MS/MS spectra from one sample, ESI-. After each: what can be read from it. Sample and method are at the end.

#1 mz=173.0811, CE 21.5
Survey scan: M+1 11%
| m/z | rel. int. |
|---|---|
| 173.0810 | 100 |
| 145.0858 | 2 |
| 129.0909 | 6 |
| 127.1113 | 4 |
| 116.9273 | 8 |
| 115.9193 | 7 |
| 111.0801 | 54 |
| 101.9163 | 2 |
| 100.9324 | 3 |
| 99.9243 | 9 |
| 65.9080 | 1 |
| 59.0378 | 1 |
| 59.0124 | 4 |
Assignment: Likely inorganic or metal-containing ion. A better scan would help confirm this. Elutes at 856 s.

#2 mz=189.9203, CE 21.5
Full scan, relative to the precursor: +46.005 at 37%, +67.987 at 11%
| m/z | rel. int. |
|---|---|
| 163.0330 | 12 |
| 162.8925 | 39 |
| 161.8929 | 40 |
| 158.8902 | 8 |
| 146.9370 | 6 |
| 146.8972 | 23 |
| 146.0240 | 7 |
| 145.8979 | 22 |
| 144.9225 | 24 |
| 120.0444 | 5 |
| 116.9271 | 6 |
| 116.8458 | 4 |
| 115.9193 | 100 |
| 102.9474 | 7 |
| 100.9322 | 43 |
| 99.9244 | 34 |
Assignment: Likely inorganic or metal-containing ion. Elutes at 858 s.

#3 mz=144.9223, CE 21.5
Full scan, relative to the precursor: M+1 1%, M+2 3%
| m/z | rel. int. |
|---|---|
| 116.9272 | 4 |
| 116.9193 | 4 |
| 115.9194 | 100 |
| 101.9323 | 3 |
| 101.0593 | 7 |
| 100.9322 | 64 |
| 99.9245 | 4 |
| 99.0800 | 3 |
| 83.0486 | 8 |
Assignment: Likely inorganic or metal-containing ion. Elutes at 859 s.

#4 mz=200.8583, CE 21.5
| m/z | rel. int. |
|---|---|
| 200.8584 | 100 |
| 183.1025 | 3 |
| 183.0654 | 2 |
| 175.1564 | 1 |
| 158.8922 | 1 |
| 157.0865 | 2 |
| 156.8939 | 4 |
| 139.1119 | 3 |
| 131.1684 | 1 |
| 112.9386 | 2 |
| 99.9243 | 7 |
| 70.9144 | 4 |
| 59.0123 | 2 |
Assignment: Likely inorganic or metal-containing ion. The spectrum may be mixed. Elutes at 860 s.

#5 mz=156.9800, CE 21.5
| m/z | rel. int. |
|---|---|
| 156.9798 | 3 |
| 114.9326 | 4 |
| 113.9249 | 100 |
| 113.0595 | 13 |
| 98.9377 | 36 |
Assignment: Likely inorganic or metal-containing ion. Elutes at 855 s.

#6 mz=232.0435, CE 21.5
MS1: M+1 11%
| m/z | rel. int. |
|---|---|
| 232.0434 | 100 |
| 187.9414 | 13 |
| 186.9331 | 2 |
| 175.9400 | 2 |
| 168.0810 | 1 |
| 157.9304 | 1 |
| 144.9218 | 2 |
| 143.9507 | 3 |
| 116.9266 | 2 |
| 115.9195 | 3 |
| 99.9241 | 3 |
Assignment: Likely inorganic or metal-containing ion. Elutes at 855 s.

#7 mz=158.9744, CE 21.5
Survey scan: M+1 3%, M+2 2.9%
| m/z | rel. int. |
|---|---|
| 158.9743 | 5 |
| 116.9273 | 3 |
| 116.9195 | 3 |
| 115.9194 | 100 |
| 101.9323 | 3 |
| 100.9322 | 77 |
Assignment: Likely inorganic or metal-containing ion. Elutes at 858 s.

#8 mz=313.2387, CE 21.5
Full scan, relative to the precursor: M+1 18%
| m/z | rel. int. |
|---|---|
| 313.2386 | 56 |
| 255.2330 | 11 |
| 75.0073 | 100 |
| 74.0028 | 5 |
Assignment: Likely formula C18H34O4 ([M-H]-, ion C18H33O4-). Elutes at 859 s.

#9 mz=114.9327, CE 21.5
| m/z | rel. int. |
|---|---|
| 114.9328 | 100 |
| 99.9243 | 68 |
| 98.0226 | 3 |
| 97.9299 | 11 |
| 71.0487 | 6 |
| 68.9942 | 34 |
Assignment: Likely inorganic or metal-containing ion. A better scan would help confirm this. Elutes at 855 s.

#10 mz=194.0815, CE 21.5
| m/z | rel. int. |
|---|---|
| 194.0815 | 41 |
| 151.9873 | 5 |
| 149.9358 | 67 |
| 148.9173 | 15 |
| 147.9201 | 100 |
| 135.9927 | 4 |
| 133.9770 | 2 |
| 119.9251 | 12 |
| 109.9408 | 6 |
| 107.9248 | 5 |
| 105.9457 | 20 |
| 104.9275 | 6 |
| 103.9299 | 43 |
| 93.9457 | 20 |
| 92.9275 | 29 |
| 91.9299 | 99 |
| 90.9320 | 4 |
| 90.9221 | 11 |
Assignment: Likely inorganic or metal-containing ion. The spectrum may be mixed. Elutes at 855 s.

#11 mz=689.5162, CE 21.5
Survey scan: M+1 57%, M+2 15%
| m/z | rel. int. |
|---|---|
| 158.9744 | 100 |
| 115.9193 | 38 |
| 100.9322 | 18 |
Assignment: Likely inorganic or metal-containing ion. Elutes at 858 s.

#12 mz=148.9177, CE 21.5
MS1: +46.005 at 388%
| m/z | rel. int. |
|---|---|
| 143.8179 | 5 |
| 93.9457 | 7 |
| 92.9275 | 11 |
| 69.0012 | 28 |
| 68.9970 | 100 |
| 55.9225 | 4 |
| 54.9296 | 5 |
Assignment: Likely inorganic or metal-containing ion. A better scan would help confirm this. Elutes at 857 s.

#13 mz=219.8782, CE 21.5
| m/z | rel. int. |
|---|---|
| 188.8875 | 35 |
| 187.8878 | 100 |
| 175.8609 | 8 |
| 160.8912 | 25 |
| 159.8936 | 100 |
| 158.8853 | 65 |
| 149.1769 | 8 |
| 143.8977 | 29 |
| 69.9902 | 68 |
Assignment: Likely inorganic or metal-containing ion. Elutes at 858 s.

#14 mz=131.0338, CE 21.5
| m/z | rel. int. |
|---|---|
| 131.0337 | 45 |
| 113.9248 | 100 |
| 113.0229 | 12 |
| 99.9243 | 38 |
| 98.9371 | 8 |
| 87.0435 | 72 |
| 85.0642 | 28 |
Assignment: Mass differences fit CO2 to 87.0435. Formula: undetermined. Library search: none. The spectrum may be mixed. Elutes at 859 s.

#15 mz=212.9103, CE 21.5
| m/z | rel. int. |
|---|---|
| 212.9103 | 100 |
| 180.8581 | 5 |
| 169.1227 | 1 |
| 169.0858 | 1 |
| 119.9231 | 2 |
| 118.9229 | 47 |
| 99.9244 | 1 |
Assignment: Likely inorganic or metal-containing ion. Elutes at 858 s.

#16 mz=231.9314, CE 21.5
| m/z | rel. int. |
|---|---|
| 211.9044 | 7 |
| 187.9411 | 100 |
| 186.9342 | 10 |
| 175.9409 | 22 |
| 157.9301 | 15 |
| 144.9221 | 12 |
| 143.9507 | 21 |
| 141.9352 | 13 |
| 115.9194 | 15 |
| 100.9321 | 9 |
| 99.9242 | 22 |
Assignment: Likely inorganic or metal-containing ion. The spectrum may be mixed. Elutes at 860 s.

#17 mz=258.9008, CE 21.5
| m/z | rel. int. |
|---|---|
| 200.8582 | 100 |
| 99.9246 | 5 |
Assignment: Likely inorganic or metal-containing ion. A better scan would help confirm this. Elutes at 858 s.

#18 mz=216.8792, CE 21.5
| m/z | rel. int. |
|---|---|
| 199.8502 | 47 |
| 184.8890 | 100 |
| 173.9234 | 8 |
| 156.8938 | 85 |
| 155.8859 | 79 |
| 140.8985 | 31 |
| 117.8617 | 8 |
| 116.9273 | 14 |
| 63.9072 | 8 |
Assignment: Likely inorganic or metal-containing ion. Elutes at 860 s.

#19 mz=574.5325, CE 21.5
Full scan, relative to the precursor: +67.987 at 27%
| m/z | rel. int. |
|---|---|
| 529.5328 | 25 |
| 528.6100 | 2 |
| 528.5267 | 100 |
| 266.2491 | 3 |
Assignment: Likely inorganic or metal-containing ion. A better scan would help confirm this. Elutes at 856 s.

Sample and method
Organism: Solanum lycopersicum
MS platform: Thermo Q Exactive Plus Orbitrap
Study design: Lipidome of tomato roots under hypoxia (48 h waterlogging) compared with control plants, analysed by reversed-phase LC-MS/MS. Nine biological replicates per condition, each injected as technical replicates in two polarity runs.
Run details: method: C30 reversed phase, negative mode; extract: isopropanol/chloroform/methanol lipid extraction; treatment: control (no waterlogging); material: roots; strain: Moneymaker
Dataset: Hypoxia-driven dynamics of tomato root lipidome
